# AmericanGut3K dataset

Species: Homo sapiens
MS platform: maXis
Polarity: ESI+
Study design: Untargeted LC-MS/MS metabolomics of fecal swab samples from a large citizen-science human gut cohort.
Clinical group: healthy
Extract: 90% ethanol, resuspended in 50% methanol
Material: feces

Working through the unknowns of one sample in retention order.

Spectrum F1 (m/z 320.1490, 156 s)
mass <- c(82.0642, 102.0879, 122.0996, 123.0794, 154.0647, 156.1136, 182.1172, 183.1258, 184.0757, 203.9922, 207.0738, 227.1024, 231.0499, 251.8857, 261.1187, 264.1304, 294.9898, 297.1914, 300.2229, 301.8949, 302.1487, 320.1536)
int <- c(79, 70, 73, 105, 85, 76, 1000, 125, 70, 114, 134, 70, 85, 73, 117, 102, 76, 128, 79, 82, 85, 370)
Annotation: Best ion formula, uncertain: C17H22NO5+.
Assigned peaks: 184.0757: C12H10NO+; 182.1172: C10H16NO2+; 154.0647: C11H8N+; 123.0794: C8H11O+; 82.0642: C5H8N+

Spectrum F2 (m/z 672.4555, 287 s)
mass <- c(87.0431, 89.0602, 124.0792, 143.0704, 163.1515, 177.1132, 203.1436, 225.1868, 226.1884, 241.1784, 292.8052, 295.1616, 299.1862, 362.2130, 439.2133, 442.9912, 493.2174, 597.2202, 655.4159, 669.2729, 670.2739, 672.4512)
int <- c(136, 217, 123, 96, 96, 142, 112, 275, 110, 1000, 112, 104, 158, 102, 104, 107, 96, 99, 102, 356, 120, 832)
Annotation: By mass alone: 143.0704 C7H11O3+, 89.0602 C4H9O2+, 87.0431 C4H7O2+. No confident formula. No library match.

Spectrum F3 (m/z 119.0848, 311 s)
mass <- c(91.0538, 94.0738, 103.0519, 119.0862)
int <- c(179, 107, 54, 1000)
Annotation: Composition C9H11+; not identified further. This scan alone may not settle the call.
Assigned peaks: 119.0862: precursor; 91.0538: C7H7+ (loss of C2H4)
